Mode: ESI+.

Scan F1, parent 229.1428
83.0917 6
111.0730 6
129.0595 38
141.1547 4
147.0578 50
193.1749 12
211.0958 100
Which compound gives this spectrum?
Composition C12H21O4+; not identified further. This scan alone may not settle the call. Some main peaks are unassigned, so the spectrum may be mixed. Retention 405 s.

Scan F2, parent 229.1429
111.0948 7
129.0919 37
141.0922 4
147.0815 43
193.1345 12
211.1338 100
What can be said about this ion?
Ion formula probably C12H21O4+. Retention 412 s.
Peak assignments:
129.0919 C7H13O2+
147.0815 C10H11O+
211.1338 C12H19O3+

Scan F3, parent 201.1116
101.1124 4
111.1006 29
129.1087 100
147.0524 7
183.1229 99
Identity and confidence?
Ion formula probably C10H17O4+. This scan alone may not settle the call. Some main peaks are unassigned, so the spectrum may be mixed. Retention 409 s.

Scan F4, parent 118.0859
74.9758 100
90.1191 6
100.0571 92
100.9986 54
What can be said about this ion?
Ion formula probably C5H12NO2+. This scan alone may not settle the call. Some main peaks are unassigned, so the spectrum may be mixed. Retention 406 s.

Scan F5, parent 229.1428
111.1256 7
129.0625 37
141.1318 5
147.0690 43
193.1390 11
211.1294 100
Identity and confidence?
C12H21O4+; most likely C12H20O4 as [M+H]+. No structure assigned. Retention 413 s.

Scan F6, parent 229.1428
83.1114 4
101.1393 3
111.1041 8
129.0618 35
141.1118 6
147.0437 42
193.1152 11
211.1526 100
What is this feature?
Ion formula probably C12H21O4+. This scan alone may not settle the call. Some main peaks are unassigned, so the spectrum may be mixed. Retention 406 s.

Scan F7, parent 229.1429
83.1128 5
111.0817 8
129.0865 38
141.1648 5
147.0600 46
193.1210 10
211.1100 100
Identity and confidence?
Ion formula probably C12H21O4+. This scan alone may not settle the call. Some main peaks are unassigned, so the spectrum may be mixed. Retention 415 s.

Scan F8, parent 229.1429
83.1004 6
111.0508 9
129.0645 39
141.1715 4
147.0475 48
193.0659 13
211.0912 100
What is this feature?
Ion formula probably C12H21O4+. This scan alone may not settle the call. Some main peaks are unassigned, so the spectrum may be mixed. Retention 414 s.

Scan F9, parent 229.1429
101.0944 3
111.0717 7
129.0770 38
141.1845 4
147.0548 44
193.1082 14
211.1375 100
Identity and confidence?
Ion formula probably C12H21O4+. This scan alone may not settle the call. Some main peaks are unassigned, so the spectrum may be mixed. Retention 408 s.

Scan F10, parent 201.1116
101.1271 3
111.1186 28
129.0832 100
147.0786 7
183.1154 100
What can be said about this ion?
Ion formula probably C10H17O4+. This scan alone may not settle the call. Some main peaks are unassigned, so the spectrum may be mixed. Retention 416 s.

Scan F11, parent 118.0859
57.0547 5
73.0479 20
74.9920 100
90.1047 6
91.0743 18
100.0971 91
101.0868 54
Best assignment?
Ion formula probably C5H12NO2+. Some main peaks are unassigned, so the spectrum may be mixed. Retention 411 s.

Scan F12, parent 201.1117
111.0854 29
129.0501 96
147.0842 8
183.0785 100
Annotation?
Ion formula probably C10H17O4+. This scan alone may not settle the call. Some main peaks are unassigned, so the spectrum may be mixed. Retention 410 s.

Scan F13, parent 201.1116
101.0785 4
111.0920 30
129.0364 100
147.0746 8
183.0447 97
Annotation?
Ion formula probably C10H17O4+. This scan alone may not settle the call. Some main peaks are unassigned, so the spectrum may be mixed. Retention 419 s.

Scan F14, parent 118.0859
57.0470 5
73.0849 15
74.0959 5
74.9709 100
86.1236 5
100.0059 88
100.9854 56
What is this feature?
Ion formula probably C5H12NO2+. This scan alone may not settle the call. Some main peaks are unassigned, so the spectrum may be mixed. Retention 415 s.

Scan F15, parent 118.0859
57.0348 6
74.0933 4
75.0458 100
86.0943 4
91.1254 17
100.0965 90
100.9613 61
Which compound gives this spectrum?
Composition C5H12NO2+; not identified further. This scan alone may not settle the call. Some main peaks are unassigned, so the spectrum may be mixed. Retention 417 s.

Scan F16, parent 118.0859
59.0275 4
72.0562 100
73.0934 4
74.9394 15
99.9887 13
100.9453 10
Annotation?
Ion formula probably C5H12NO2+. This scan alone may not settle the call. Retention 418 s.

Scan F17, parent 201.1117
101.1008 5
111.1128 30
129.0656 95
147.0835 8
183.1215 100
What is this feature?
Ion formula probably C10H17O4+. This scan alone may not settle the call. Some main peaks are unassigned, so the spectrum may be mixed. Retention 403 s.

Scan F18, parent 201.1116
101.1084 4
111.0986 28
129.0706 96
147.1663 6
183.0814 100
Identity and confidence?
Ion formula probably C10H17O4+. This scan alone may not settle the call. Some main peaks are unassigned, so the spectrum may be mixed. Retention 417 s.

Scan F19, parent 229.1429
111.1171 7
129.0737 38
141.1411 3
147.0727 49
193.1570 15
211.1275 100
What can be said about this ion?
Ion formula probably C12H21O4+. This scan alone may not settle the call. Some main peaks are unassigned, so the spectrum may be mixed. Retention 419 s.

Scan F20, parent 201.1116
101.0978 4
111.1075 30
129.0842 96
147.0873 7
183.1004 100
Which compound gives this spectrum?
Ion formula probably C10H17O4+. This scan alone may not settle the call. Some main peaks are unassigned, so the spectrum may be mixed. Retention 413 s.

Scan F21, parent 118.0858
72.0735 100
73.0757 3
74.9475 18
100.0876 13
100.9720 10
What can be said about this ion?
Ion formula probably C5H12NO2+. This scan alone may not settle the call. Some main peaks are unassigned, so the spectrum may be mixed. Retention 404 s.

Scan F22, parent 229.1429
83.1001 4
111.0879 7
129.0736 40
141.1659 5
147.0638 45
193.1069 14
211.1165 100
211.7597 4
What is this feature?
Ion formula probably C12H21O4+. This scan alone may not settle the call. Some main peaks are unassigned, so the spectrum may be mixed. Retention 410 s.

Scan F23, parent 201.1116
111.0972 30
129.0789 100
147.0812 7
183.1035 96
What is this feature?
Ion formula probably C10H17O4+. This scan alone may not settle the call. Some main peaks are unassigned, so the spectrum may be mixed. Retention 415 s.

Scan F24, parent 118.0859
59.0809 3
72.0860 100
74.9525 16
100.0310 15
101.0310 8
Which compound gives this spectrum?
Ion formula probably C5H12NO2+. Some main peaks are unassigned, so the spectrum may be mixed. Retention 414 s.

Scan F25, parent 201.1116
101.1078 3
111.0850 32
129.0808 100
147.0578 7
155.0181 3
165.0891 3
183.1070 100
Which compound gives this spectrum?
Ion formula probably C10H17O4+. This scan alone may not settle the call. Some main peaks are unassigned, so the spectrum may be mixed. Retention 418 s.

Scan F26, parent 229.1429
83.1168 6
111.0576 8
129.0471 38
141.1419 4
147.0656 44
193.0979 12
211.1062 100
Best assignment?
Ion formula probably C12H21O4+. This scan alone may not settle the call. Some main peaks are unassigned, so the spectrum may be mixed. Retention 407 s.

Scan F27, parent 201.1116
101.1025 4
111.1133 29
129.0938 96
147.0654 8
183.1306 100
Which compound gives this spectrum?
Ion formula probably C10H17O4+. This scan alone may not settle the call. Some main peaks are unassigned, so the spectrum may be mixed. Retention 406 s.

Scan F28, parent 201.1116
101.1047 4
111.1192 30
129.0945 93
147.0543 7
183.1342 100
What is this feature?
Ion formula probably C10H17O4+. This scan alone may not settle the call. Some main peaks are unassigned, so the spectrum may be mixed. Retention 412 s.

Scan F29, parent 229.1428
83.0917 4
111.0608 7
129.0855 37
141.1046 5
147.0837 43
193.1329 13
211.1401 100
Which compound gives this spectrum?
C12H21O4+; most likely C12H20O4 as [M+H]+. No structure assigned. Some main peaks are unassigned, so the spectrum may be mixed. Retention 411 s.

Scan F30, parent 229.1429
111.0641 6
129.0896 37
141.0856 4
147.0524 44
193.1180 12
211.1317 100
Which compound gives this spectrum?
Ion formula probably C12H21O4+. This scan alone may not settle the call. Retention 417 s.
Peak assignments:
129.0896 C7H13O2+
211.1317 C12H19O3+

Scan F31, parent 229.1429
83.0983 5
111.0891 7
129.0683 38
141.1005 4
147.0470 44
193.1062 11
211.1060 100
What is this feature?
Ion formula probably C12H21O4+. This scan alone may not settle the call. Some main peaks are unassigned, so the spectrum may be mixed. Retention 418 s.

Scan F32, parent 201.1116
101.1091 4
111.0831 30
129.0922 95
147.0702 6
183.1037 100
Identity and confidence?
Ion formula probably C10H17O4+. This scan alone may not settle the call. Retention 411 s.

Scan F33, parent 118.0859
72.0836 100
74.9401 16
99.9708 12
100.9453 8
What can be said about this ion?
Ion formula probably C5H12NO2+. Retention 405 s.

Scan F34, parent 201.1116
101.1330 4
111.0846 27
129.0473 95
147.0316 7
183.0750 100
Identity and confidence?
Ion formula probably C10H17O4+. This scan alone may not settle the call. Some main peaks are unassigned, so the spectrum may be mixed. Retention 405 s.

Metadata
Organism: Homo sapiens
Mass spectrometer: LTQ Orbitrap Velos (Thermo Scientific)
Study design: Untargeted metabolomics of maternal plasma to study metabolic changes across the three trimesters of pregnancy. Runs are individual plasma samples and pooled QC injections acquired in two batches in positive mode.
Run details: material: maternal plasma
Title: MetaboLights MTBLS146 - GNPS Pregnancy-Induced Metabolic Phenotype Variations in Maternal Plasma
Keywords: Homo sapiens
